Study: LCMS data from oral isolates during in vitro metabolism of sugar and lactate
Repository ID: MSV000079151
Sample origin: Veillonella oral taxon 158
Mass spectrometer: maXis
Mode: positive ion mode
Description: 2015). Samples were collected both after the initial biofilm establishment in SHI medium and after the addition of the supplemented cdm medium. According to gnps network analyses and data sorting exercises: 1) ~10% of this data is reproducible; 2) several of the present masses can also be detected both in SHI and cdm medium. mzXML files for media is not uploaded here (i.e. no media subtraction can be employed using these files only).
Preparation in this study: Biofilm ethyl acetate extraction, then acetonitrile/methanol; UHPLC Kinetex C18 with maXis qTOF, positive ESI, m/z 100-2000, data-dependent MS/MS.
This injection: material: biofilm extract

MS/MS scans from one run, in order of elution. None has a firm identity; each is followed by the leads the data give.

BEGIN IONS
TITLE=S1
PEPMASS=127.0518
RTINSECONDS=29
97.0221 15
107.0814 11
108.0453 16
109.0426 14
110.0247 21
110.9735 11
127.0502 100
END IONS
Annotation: Composition C5H7N2O2+; not identified further. This scan alone may not settle the call.

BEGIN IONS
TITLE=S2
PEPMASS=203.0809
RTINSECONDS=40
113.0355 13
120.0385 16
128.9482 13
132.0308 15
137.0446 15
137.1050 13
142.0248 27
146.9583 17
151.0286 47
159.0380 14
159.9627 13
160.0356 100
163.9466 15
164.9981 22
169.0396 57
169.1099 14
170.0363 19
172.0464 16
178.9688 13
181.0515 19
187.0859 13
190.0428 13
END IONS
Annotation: Ion formula probably C9H12N2NaO2+. This ion alone may not settle the call. Much of the strong signal is not assigned to this ion.

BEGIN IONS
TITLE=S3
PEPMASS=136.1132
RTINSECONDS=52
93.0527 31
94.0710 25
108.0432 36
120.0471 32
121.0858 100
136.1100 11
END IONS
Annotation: Ion formula probably C9H14N+. Much of the strong signal is not assigned to this ion.

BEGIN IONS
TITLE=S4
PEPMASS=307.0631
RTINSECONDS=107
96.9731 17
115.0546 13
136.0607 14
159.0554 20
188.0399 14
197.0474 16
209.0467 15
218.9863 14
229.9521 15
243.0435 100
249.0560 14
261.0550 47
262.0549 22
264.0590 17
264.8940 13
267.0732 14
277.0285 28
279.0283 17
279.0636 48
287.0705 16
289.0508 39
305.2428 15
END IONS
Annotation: Losses from the precursor: H2O to 289.0508, C2H4 to 279.0283, CH2O2 to 261.0550, CH2O2 + H2O to 243.0435.

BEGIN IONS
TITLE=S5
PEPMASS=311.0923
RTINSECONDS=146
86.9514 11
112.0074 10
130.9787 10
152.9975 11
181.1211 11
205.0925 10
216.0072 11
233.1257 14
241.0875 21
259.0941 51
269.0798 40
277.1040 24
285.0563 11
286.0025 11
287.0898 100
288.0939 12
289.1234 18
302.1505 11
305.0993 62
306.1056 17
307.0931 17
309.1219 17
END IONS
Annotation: Ion formula probably C18H15O5+. Much of the strong signal is not assigned to this ion.

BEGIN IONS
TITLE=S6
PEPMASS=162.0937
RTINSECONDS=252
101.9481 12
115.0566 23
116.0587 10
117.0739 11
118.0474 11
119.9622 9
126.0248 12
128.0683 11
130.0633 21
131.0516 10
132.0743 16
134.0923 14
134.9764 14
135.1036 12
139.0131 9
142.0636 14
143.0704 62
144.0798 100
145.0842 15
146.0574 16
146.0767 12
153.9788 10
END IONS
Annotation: Composition C10H12NO+; not identified further. This scan alone may not settle the call. Much of the strong signal is not assigned to this ion.

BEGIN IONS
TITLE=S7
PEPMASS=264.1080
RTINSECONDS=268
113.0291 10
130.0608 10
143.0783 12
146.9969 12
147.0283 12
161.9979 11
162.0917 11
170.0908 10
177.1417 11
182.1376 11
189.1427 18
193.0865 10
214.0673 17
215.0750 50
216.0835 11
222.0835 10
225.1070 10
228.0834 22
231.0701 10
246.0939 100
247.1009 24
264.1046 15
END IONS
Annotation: Losses from the precursor: H2O to 246.0939, 2 H2O to 228.0834.

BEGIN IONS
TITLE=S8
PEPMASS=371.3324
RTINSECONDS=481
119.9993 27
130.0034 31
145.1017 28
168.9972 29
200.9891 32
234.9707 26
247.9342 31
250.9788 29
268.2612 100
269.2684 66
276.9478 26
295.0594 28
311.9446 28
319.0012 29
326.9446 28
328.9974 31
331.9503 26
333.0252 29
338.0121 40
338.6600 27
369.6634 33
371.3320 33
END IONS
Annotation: Ion formula probably C21H43N2O3+. This scan alone may not settle the call. Much of the strong signal is not assigned to this ion.

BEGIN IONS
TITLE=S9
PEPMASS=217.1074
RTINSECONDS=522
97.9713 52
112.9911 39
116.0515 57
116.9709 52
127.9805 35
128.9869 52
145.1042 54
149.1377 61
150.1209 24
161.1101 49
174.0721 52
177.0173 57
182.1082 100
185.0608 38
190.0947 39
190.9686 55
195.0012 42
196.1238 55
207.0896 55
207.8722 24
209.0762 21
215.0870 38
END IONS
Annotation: Losses from the precursor: HCN to 190.0947.

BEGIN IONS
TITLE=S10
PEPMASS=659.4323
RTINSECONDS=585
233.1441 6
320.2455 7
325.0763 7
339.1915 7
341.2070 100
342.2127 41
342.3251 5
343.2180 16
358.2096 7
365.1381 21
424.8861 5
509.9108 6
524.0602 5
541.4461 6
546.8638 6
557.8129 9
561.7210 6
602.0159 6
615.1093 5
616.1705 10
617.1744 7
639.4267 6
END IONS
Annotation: Formula candidates: C35H64O9P+ (score 0.13, explains 61%).

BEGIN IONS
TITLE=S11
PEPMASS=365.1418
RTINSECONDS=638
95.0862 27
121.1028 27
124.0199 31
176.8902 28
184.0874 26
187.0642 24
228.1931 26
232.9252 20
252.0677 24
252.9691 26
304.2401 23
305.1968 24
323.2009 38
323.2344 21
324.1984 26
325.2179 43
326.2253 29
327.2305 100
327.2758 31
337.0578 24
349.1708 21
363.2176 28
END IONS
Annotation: By mass alone: 121.1028 C9H13+, 95.0862 C7H11+.

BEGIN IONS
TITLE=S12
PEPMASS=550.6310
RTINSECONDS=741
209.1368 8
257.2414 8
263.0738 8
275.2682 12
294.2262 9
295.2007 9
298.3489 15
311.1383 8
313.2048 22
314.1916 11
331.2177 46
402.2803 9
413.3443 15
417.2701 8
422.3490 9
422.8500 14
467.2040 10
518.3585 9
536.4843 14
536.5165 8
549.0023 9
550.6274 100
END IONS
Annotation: Ion formula probably C38H80N+. Much of the strong signal is not assigned to this ion.

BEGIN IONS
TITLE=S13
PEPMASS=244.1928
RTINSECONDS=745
91.0565 12
97.1064 12
105.0687 21 C8H9+ (C5H17NO3 lost)
107.0832 17
117.0656 11
121.1009 24 C9H13+ (C4H13NO3 lost)
125.0979 11
131.0884 12
163.1490 59 C12H19+ (CH7NO3 lost)
164.1472 15
175.9545 12
180.1758 12 C12H22N+ (CH2O2 + H2O lost)
181.1588 100 C12H21O+ (CH5NO2 lost)
189.1269 13
190.1059 11
198.1865 27 C12H24NO+ (CH2O2 lost)
199.1897 16
200.1689 20
209.1582 35
226.1771 34 C13H24NO2+ (H2O lost)
227.1672 37
228.1728 14
END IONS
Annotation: Ion formula probably C13H26NO3+. Confidence 0.84.

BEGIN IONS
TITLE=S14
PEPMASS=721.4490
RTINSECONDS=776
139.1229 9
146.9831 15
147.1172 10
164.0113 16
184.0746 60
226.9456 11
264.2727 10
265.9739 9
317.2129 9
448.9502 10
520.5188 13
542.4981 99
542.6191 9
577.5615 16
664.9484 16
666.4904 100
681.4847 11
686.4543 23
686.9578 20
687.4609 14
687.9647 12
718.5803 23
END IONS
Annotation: Ion formula probably C36H67NO11P+. What was isolated is the M+1 isotope of that ion.

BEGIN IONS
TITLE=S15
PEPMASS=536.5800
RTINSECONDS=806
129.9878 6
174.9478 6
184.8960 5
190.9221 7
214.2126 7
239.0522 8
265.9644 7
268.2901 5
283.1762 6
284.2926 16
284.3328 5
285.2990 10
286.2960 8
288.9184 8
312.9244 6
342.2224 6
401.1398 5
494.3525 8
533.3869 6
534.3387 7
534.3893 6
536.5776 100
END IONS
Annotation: Ion formula probably C36H74NO+.

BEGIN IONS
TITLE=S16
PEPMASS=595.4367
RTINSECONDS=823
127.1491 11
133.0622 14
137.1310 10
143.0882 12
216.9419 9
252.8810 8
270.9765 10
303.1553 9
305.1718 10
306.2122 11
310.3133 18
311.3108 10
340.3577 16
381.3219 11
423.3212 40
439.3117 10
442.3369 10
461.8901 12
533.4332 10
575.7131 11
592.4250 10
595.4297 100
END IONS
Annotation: By mass alone: 127.1491 C9H19+.

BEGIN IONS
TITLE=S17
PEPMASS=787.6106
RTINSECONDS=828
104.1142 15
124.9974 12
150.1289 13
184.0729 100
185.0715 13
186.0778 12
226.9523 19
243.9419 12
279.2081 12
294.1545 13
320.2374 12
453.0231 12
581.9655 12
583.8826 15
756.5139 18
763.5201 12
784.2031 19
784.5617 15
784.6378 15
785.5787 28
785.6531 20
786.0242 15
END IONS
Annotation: Ion formula probably C44H85NO8P+. What was isolated is the M+1 isotope of that ion.
